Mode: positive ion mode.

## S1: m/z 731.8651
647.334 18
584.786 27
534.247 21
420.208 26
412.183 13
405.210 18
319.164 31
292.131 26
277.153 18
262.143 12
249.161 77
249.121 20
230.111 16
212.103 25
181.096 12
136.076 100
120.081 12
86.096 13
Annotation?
Fragments with one fitting formula: 136.076 C8H10NO+, 120.081 C8H10N+, 86.096 C5H12N+. Commonly read as 136.076 (tyrosine immonium), though other structures fit. Observed at 206 s.

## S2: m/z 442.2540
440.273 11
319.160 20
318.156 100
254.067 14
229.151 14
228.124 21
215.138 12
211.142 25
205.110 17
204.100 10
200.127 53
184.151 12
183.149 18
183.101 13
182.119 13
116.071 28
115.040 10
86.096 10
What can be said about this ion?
Best ion formula, uncertain: C21H36N3O7+. A better scan would help confirm this. Observed at 216 s.

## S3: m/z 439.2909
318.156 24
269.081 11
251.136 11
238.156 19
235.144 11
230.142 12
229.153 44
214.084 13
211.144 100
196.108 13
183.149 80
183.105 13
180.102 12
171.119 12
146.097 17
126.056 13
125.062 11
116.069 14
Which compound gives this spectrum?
Ion C22H39N4O5+, likely [M+H]+ of C22H38N4O5; structure open. Observed at 218 s.
Peak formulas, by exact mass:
238.156 C14H22O3+•
235.144 C13H19N2O2+
229.153 C11H21N2O3+
214.084 C11H10N4O+•
211.144 C11H19N2O2+
196.108 C9H14N3O2+
183.149 C10H19N2O+
180.102 C10H14NO2+
146.097 C10H12N+

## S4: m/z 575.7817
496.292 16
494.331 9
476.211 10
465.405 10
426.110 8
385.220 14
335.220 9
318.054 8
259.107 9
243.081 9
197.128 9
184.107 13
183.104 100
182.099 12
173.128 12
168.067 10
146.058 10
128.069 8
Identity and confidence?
Fragments with one fitting formula: 173.128 C8H17N2O2+. Observed at 220 s.

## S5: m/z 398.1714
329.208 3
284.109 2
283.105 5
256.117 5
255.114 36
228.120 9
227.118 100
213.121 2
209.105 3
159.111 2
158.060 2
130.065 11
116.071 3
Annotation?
Ion C21H24N3O5+, likely [M+H]+ of C21H23N3O5; structure open. Class: Carboxylic acids and derivatives. A better scan would help confirm this. Observed at 223 s.
Peak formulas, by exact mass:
227.118 C14H15N2O+ (loss of C7H9NO4)
130.065 C9H8N+

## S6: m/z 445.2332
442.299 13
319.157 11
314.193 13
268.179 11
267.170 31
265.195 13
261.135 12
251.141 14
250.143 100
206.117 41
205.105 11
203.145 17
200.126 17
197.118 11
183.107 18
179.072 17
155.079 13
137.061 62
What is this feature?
Tentatively JBIR-94, COc1cc(CCC(=O)NCCCCNC(=O)CCc2ccc(O)c(OC)c2)ccc1O or a related isomer (C24H32N2O6, [M+H]+). Observed at 223 s.
Peak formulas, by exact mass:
319.157 C21H21NO2+•
267.170 C14H23N2O3+ (loss of C10H10O3)
265.195 C20H25+ (loss of C4H8N2O6)
261.135 C15H19NO3+•
251.141 C18H19O+ (loss of C6H14N2O5)
250.143 C14H20NO3+ (loss of C10H13NO3)
206.117 C12H16NO2+
197.118 C11H17O3+
179.072 C13H9N+•
Possible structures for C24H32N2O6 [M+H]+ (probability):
JBIR-94, COc1cc(CCC(=O)NCCCCNC(=O)CCc2ccc(O)c(OC)c2)ccc1O 40%
COc1cc(C=NCCCCN=Cc2cc(OC)c(OC)c(OC)c2)cc(OC)c1OC 5%
something else 55%

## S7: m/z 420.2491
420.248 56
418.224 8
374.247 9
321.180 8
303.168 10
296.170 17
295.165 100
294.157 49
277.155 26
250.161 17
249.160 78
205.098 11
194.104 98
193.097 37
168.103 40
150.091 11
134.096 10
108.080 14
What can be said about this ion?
Best ion formula, uncertain: C22H34N3O5+. Observed at 224 s.
Peak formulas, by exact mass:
420.248 C22H34N3O5+ (precursor)
321.180 C17H25N2O4+ (loss of C5H9NO)
295.165 C15H23N2O4+ (loss of C7H11NO)
294.157 C15H22N2O4+•
249.160 C14H21N2O2+ (loss of C8H13NO3)
205.098 C11H13N2O2+
194.104 C10H14N2O2+•
193.097 C10H13N2O2+
150.091 C9H12NO+
134.096 C9H12N+
108.080 C7H10N+

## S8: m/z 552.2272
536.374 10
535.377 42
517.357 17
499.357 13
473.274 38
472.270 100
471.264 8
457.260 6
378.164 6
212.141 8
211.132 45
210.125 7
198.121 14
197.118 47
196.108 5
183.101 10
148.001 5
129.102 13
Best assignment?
Mass differences fit SO3 to 472.270. Fragments with one fitting formula: 129.102 C6H13N2O+. Observed at 226 s.

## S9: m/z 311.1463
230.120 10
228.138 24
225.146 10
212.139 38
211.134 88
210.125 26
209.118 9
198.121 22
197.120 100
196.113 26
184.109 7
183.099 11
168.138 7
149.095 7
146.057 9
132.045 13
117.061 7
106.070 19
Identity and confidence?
Mass differences fit C3H2O3 to 225.146. Fragments with one fitting formula: 168.138 C10H18NO+. Observed at 227 s.

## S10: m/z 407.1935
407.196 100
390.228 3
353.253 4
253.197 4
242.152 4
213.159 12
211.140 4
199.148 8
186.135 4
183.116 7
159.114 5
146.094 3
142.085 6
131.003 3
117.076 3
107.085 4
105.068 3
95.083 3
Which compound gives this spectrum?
Fragments with one fitting formula: 107.085 C8H11+. Observed at 229 s.

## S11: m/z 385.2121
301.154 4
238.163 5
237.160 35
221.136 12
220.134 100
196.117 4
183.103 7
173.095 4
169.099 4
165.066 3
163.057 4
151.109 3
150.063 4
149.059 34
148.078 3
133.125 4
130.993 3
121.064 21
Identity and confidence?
The ion is C22H29N2O4+. A better scan would help confirm this. Observed at 229 s.

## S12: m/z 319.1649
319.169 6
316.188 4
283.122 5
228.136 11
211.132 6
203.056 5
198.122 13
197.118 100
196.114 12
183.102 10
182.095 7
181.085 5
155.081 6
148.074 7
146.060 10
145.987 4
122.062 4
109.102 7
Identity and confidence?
Best ion formula, uncertain: C17H23N2O4+. Observed at 230 s.

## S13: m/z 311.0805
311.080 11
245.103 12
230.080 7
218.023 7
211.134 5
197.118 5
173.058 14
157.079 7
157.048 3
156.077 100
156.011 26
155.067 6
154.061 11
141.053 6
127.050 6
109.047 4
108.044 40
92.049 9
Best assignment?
[M+H]+ of C12H14N4O4S, probably Sulfadimethoxine, COc1cc(NS(=O)(=O)c2ccc(N)cc2)nc(OC)n1. Observed at 231 s.
Peak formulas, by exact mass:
311.080 C12H15N4O4S+ (precursor)
245.103 C12H13N4O2+ (loss of H2O2S)
218.023 C6H8N3O4S+ from *S(=O)(=O)Nc1cc(OC)nc(OC)n1
156.077 C6H10N3O2+ from *Nc1cc(OC)nc(OC)n1
156.011 C6H6NO2S+ from *S(=O)(=O)c1ccc(N)cc1
154.061 C6H8N3O2+ from *Nc1cc(OC)nc(OC)n1
127.050 C5H7N2O2+ (loss of C7H8N2O2S)
108.044 C6H6NO+
92.049 C6H6N+ from *c1ccc(N)cc1
Possible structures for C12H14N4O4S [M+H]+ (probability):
Sulfadimethoxine, COc1cc(NS(=O)(=O)c2ccc(N)cc2)nc(OC)n1 78%
sulphamoprine, COc1cc(OC)nc(NS(=O)(=O)c2ccc(N)cc2)n1 9%
Sulfadoxine, COc1ncnc(NS(=O)(=O)c2ccc(N)cc2)c1OC 5%
something else 8%

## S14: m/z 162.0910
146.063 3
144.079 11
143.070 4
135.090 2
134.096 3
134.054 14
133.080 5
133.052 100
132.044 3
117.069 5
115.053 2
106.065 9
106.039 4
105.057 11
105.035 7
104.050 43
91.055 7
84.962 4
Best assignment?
Best ion formula, uncertain: C10H12NO+. This spectrum alone may not be enough to confirm it. Observed at 234 s.
Peak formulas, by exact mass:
144.079 C10H10N+ (loss of H2O)
133.052 C8H7NO+•
117.069 C9H9+ (loss of CH3NO)
106.065 C7H8N+ (loss of C3H4O)
105.057 C7H7N+•
104.050 C7H6N+ (loss of C3H6O)
91.055 C7H7+ (loss of C3H5NO)
Possible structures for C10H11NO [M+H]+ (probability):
Indole-3-ethanol, OCCc1c[nH]c2ccccc12 20%
something else 80%

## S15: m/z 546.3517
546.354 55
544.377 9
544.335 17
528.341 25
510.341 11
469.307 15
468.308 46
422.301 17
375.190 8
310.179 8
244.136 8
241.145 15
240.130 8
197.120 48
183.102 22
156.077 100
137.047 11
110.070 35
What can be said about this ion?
The ion is C30H48N3O6+. A better scan would help confirm this. Observed at 235 s.
Peak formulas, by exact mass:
546.354 C30H48N3O6+ (precursor)
528.341 C30H46N3O5+ (loss of H2O)
375.190 C20H27N2O5+ (loss of C10H21NO)
310.179 C20H24NO2+
241.145 C16H19NO+•
197.120 C14H15N+•
183.102 C10H15O3+
156.077 C6H10N3O2+
137.047 C7H7NO2+•

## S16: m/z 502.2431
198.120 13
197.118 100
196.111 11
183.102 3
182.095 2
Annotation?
Best ion formula, uncertain: C27H36NO8+. A better scan would help confirm this. Observed at 238 s.

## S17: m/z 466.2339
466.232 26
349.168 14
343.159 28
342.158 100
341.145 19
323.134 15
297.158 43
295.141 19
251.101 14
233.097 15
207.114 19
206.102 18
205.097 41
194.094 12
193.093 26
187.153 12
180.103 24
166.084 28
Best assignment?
Best ion formula, uncertain: C26H32N3O5+. A better scan would help confirm this. Observed at 241 s.

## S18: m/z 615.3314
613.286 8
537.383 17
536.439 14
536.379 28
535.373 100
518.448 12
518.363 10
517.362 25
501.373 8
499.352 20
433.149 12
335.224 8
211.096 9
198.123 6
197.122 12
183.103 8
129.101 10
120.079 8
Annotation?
Best ion formula, uncertain: C33H52NaO7S+. Observed at 243 s.

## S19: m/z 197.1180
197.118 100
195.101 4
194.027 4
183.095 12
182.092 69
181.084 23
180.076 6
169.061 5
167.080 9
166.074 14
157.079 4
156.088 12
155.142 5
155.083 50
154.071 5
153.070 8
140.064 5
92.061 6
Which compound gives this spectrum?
Fragments with one fitting formula: 153.070 C12H9+. Observed at 244 s.

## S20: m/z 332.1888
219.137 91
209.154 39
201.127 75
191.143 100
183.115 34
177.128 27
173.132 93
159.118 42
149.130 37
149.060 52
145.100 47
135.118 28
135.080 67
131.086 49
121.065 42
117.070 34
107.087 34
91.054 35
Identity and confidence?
Best ion formula, uncertain: C16H30NO4S+. A better scan would help confirm this. Observed at 245 s.
Peak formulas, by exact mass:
219.137 C14H19O2+ (loss of C2H11NO2S)
209.154 C13H21O2+ (loss of C3H9NO2S)
201.127 C14H17O+ (loss of C2H13NO3S)
191.143 C13H19O+ (loss of C3H11NO3S)
173.132 C13H17+ (loss of C3H13NO4S)
149.060 C9H9O2+ (loss of C7H21NO2S)
135.080 C9H11O+ (loss of C7H19NO3S)
121.065 C8H9O+
117.070 C9H9+
91.054 C7H7+

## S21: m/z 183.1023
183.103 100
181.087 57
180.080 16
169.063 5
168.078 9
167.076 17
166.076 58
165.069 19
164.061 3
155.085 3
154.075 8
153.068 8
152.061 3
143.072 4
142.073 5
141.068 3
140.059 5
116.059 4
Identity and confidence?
Mass differences fit NH3 to 166.076. Fragments with one fitting formula: 155.085 C12H11+. Observed at 249 s.

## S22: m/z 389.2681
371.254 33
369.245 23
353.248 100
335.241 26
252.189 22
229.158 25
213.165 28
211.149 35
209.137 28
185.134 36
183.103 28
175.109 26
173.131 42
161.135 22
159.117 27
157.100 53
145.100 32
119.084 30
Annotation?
The ion is C24H37O4+. Observed at 257 s.

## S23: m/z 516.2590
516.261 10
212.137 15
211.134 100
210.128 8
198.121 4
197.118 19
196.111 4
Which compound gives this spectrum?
Best ion formula, uncertain: C28H38NO8+. A better scan would help confirm this. Observed at 260 s.

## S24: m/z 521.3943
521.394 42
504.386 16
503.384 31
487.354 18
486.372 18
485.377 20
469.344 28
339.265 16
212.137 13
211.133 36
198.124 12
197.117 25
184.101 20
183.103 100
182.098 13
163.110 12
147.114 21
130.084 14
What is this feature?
Best ion formula, uncertain: C30H53N2O5+. Class: Steroids and steroid derivatives. Observed at 262 s.
Peak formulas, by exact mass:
521.394 C30H53N2O5+ (precursor)
503.384 C30H51N2O4+ (loss of H2O)
211.133 C12H19O3+
197.117 C11H17O3+
183.103 C13H13N+•
Possible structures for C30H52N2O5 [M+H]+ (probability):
CC(CCC(=O)NCCCCCC(=O)NO)C1CCC2C3C(O)CC4CC(O)CCC4(C)C3CCC12C 6%
Lys-CDCA, CC(CCC(=O)NC(CCCCN)C(=O)O)C1CCC2C3C(O)CC4CC(O)CCC4(C)C3CCC12C 5%
CC(CCC(=O)NCCCCC(N)C(=O)O)C1CCC2C3CC(O)C4CC(O)CCC4(C)C3CCC12C (in silico) 4%
CC(CCC(=O)NCCCCC(N)C(=O)O)C1CCC2C3C(O)CC4CC(O)CCC4(C)C3CCC12C (in silico) 3%
something else 82%

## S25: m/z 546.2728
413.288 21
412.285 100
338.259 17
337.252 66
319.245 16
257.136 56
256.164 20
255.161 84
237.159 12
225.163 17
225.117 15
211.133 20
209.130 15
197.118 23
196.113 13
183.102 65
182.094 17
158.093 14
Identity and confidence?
Best ion formula, uncertain: C26H44NO9S+. Observed at 262 s.
Peak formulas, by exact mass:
412.285 C23H42NO3S+ (loss of C3H2O6)
338.259 C24H34O+•
337.252 C24H33O+
319.245 C21H35S+
255.161 C17H21NO+•
225.163 C17H21+
225.117 C12H19NOS+•
211.133 C12H19O3+
183.102 C10H15O3+
182.094 C10H14O3+•
Possible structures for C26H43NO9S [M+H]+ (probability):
CC(CCC(=O)NCC(=O)O)C1CCC2C3C(OS(=O)(=O)O)CC4CC(O)CCC4(C)C3CC(O)C12C 16%
CC(CCC(=O)NCC(=O)O)C1CCC2C3C(O)CC4CC(OS(=O)(=O)O)CCC4(C)C3CC(O)C12C 5%
Cholane glycine derivative, CC(CCC(=O)NCC(=O)O)C1CCC2C3C(O)CC4CC(O)CCC4(C)C3CC(OS(=O)(=O)O)C12C 4%
something else 75%

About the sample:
Organism or sample type: Mus musculus
Mass spectrometer: impact
Sample: method: C18 RP-UHPLC, Bruker Maxis Impact, positive ESI; material: caecum tissue; extract: methanol-water (1:1); health: healthy
Dataset: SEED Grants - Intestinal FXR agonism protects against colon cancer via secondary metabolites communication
